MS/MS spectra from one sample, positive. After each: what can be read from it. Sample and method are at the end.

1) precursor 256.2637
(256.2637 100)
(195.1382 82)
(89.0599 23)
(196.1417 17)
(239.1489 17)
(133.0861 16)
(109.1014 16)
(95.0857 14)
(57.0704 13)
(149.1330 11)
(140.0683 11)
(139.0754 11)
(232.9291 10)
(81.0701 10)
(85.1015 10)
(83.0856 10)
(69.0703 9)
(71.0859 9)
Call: Composition C16H34NO+; not identified further. Much of the strong signal is not assigned to this ion. Retention time: 197 s.

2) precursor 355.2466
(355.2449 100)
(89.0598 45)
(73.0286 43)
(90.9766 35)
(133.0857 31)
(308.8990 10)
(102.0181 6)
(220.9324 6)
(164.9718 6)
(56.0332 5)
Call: [M+Na]+ of C18H36O5; a weak lead is 9,10,11-trihydroxyoctadecanoic acid, CCCCCCCC(O)C(O)C(O)CCCCCCCC(=O)O or something close to it. Class: Fatty Acyls. This ion alone may not settle the call. Retention time: 198 s.
Assigned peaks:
  73.0286 C3H5O2+
  355.2449 precursor

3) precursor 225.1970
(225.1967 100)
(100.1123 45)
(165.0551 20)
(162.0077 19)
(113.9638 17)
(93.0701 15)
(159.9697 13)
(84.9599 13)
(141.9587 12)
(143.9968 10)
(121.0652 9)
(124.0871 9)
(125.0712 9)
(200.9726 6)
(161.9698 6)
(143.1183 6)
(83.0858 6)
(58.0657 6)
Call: Tentative composition C13H25N2O+. A better scan would help confirm this. Retention time: 198 s.

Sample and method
Source: Homo sapiens
Acquired on: Q Exactive
Run type: standard
Method: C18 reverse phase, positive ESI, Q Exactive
Extract: ethanol-water (9:1)
